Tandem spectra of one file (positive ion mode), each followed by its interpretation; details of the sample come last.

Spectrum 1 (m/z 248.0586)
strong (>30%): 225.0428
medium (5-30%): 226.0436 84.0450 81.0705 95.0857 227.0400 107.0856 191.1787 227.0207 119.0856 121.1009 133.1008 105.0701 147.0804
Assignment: Likely siloxane background ion. Estimated probability 0.95. Retention 15.4 min.

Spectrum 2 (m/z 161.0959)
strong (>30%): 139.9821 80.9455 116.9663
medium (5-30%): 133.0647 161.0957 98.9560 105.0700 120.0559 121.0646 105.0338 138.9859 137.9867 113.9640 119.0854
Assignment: Best ion formula, uncertain: C11H13O+. Possibly formed in the source. Some main peaks are unassigned, so the spectrum may be mixed. Retention 15.2 min.

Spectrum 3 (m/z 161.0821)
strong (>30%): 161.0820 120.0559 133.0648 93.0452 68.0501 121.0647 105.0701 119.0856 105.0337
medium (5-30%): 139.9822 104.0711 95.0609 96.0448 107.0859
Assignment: The ion is C8H9N4+. Retention 14.6 min.

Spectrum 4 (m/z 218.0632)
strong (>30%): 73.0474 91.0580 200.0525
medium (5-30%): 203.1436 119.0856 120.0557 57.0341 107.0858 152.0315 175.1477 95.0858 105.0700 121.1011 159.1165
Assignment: The ion is C6H13NNaO6+. Another ion of the same compound would help confirm this. Some main peaks are unassigned, so the spectrum may be mixed. Retention 14.4 min.

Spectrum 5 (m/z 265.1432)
strong (>30%): 73.0474 91.0580 95.0860 [C7H11+] 81.0706 [C6H9+]
medium (5-30%): 225.1272 57.0705 [C4H9+] 229.0015 69.0704 [C5H9+] 109.1014 [C8H13+] 83.0860 [C6H11+] 55.0548 [C4H7+] 121.1013 203.1441 [C14H19O+ (CH2O3 lost)] 71.0861 [C5H11+]
Assignment: The ion is C15H21O4+. Estimated probability 1.00. Retention 15.0 min.

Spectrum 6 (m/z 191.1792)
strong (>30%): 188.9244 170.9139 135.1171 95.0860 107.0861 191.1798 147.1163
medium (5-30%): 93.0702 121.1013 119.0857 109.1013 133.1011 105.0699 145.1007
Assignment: The ion is C14H23+. Retention 14.8 min.

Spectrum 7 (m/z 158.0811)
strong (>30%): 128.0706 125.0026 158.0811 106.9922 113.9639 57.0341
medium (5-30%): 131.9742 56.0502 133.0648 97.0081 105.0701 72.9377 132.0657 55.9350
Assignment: The ion is C7H12NO3+. A better scan would help confirm this. Retention 14.4 min.

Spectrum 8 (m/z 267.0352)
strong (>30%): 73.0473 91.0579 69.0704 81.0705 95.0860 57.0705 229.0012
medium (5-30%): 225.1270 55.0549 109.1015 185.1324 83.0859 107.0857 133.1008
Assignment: Formula: undetermined. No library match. Retention 14.5 min.

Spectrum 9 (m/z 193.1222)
strong (>30%): 188.9241 107.0860 [C8H11+ (C4H6O2 lost)] 133.1015 135.0803 147.1169 [C11H15+ (CH2O2 lost)] 170.9139 135.1167 [C10H15+ (C2H2O2 lost)] 81.0704 [C6H9+] 121.1013 93.0701 [C7H9+] 149.0597 [C9H9O2+ (C3H8 lost)] 119.0858 [C9H11+ (C3H6O2 lost)] 105.0698 [C8H9+ (C4H8O2 lost)] 193.1221 [C12H17O2+ precursor]
Assignment: C12H17O2+; most likely C12H16O2 as [M+H]+. No structure assigned. Estimated probability 0.71. Retention 14.5 min.

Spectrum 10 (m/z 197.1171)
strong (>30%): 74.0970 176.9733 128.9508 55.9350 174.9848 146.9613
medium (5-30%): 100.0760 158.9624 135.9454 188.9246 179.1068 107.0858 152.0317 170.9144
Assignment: Neutral losses: H2O to 179.1068. Low-mass fragments fit 107.0858 C8H11+, 74.0970 C4H12N+. Formula: undetermined. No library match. Retention 14.2 min.

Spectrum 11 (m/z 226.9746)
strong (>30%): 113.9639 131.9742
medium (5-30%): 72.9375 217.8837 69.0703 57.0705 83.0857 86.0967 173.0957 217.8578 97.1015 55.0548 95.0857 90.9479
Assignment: Probably not a sample metabolite as such: iron adduct ion, FeC6H7N2O4+. Estimated probability 0.51. Retention 15.2 min.

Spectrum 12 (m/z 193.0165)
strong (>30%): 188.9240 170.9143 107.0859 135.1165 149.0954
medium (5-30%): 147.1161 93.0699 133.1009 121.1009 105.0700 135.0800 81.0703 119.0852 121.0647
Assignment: Formula: undetermined. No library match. Retention 14.7 min.

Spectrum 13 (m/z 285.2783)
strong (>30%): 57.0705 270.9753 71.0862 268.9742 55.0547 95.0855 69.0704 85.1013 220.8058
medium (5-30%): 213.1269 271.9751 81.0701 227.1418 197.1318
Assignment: C18H37O2+; most likely C18H36O2 as [M+H]+. No structure assigned. Retention 15.8 min.

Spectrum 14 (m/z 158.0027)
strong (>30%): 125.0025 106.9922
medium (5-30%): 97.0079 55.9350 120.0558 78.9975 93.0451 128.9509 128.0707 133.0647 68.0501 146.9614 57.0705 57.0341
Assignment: Low-mass fragments fit 57.0341 C3H5O+. Formula: undetermined. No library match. Retention 15.1 min.

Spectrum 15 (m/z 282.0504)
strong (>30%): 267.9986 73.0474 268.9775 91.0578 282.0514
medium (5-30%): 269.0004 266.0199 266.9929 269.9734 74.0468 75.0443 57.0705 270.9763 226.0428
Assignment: Low-mass fragments fit 75.0443 C3H7O2+, 57.0705 C4H9+. Formula: undetermined. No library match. Retention 15.5 min.

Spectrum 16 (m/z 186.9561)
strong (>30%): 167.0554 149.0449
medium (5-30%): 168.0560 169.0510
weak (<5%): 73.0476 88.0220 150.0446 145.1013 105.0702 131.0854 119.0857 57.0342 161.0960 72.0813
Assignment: Likely siloxane background ion. Estimated probability 0.95. Retention 15.3 min.

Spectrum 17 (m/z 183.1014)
strong (>30%): 113.9638 72.9377 131.9742 109.1014 [C8H13+ (C2H2O3 lost)] 95.0859 [C7H11+ (C3H4O3 lost)] 123.0807 137.0960 [C9H13O+ (CH2O2 lost)]
medium (5-30%): 165.0913 [C10H13O2+ (H2O lost)] 93.0701 [C7H9+ (C3H6O3 lost)] 183.1004 [C10H15O3+ precursor] 125.0601 [C7H9O2+ (C3H6O lost)] 119.0852 [C9H11+ (CH2O2 + H2O lost)] 81.0702 [C6H9+] 90.9482
Assignment: Best ion formula, uncertain: C10H15O3+. Estimated probability 0.78. Retention 14.4 min.

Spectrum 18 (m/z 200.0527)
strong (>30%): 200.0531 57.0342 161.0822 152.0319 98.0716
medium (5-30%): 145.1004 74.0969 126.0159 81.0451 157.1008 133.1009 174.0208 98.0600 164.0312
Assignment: Neutral losses: 2 H2O to 164.0312. Low-mass fragments fit 98.0600 C5H8NO+, 81.0451 C4H5N2+. Formula: undetermined. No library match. Retention 15.1 min.

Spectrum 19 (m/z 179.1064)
strong (>30%): 137.0823 121.1013 95.0608
medium (5-30%): 135.0804 107.0859 [C8H11+ (C3H4O2 lost)] 93.0704 [C7H9+ (C4H6O2 lost)] 179.1071 [C11H15O2+ precursor] 122.0841 105.0701 [C8H9+ (C3H6O2 lost)] 95.0858 [C7H11+ (C4H4O2 lost)] 133.1010 147.0442 109.1014 [C8H13+ (C3H2O2 lost)] 81.0703 [C6H9+ (C5H6O2 lost)]
Assignment: The ion is C11H15O2+. Estimated probability 0.99. Retention 15.8 min.
Chance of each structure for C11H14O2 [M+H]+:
CC12CCC(=O)C=C1CCCC2=O (0.12)
4,7a-dimethyl-2,3,6,7-tetrahydroindene-1,5-dione, CC1=C2CCC(=O)C2(C)CCC1=O (0.04)
none of these (0.84)

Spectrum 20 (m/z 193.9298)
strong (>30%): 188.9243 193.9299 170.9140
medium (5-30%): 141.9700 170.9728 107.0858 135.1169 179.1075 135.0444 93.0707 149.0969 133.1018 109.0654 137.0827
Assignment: Formula: undetermined. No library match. Retention 15.2 min.

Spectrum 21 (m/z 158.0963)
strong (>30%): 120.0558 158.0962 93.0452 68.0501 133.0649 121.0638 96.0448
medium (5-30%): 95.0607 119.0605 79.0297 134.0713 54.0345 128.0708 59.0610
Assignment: Low-mass fragments fit 68.0501 C4H6N+. Formula: undetermined. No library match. Retention 15.9 min.

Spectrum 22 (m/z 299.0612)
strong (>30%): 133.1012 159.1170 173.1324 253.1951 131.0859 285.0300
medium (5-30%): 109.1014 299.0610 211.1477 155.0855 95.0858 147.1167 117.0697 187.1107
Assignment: Low-mass fragments fit 95.0858 C7H11+. Formula: undetermined. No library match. Retention 15.9 min.

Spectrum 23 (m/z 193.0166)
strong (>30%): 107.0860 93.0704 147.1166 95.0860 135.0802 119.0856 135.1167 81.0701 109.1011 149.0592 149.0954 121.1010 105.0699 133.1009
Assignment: Formula: undetermined. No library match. Retention 15.3 min.

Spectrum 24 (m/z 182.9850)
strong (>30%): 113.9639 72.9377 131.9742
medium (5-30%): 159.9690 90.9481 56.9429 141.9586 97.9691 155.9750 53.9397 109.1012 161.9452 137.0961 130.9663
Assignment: Likely inorganic or metal-containing ion. Estimated probability 0.80. Retention 14.3 min.

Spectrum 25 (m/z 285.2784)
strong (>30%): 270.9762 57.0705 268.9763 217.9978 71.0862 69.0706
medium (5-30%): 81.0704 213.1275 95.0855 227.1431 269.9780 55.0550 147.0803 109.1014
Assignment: C18H37O2+; most likely C18H36O2 as [M+H]+. No structure assigned. Retention 14.5 min.

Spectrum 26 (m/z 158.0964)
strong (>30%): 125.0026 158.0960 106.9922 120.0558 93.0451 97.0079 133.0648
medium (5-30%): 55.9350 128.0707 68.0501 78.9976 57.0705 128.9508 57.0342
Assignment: Low-mass fragments fit 68.0501 C4H6N+, 57.0705 C4H9+. Formula: undetermined. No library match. Retention 14.7 min.

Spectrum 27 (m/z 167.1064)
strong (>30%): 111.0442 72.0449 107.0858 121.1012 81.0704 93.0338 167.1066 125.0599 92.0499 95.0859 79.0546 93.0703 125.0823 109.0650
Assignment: Neutral losses: C3H6 to 125.0599, C4H8 to 111.0442, C2H4O2 to 107.0858. Low-mass fragments fit 125.0599 C7H9O2+, 111.0442 C6H7O2+, 109.0650 C7H9O+, 107.0858 C8H11+, 95.0859 C7H11+, 93.0703 C7H9+, 93.0338 C6H5O+, 92.0499 C6H6N+, 81.0704 C6H9+, 79.0546 C6H7+. Formula: undetermined. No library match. Retention 15.8 min.

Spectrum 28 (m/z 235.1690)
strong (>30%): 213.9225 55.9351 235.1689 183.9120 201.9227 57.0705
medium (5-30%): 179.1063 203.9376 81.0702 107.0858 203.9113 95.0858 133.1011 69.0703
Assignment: Best ion formula, uncertain: C15H23O2+. Some main peaks are unassigned, so the spectrum may be mixed. Retention 15.3 min.

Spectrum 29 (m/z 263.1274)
strong (>30%): 73.0474 91.0579 95.0859 [C7H11+] 81.0703 [C6H9+] 57.0707 [C4H9+] 69.0706 [C5H9+]
medium (5-30%): 225.1272 83.0860 [C6H11+] 119.0858 [C9H11+] 219.9180 109.1013 [C8H13+] 229.0007 67.0547 [C5H7+] 252.9824
Assignment: Best ion formula, uncertain: C15H19O4+. Estimated probability 0.72. Retention 15.3 min.

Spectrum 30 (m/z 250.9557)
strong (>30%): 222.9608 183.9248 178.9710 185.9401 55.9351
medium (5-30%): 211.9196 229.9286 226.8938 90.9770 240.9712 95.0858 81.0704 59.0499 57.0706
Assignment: Likely inorganic or metal-containing ion. Estimated probability 0.80. Retention 14.3 min.

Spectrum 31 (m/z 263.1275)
strong (>30%): 73.0474 91.0578 95.0863 [C7H11+] 81.0704 [C6H9+]
medium (5-30%): 229.0004 252.9825 57.0704 [C4H9+] 225.1275 55.0547 [C4H7+] 69.0702 [C5H9+] 67.0547 [C5H7+] 145.1007 107.0854 [C8H11+] 109.1011 [C8H13+]
Assignment: Best ion formula, uncertain: C15H19O4+. Estimated probability 0.72. Retention 14.7 min.

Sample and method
Source given for the study: environmental samples
MS platform: Q Exactive HF
Preparation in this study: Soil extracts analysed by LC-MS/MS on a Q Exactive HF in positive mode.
Sample: method: positive mode LC-MS/MS, Q Exactive HF; setting: forest; material: forest soil
Project: Tuebingen Forest Soil Meta-Metabolome
Accession: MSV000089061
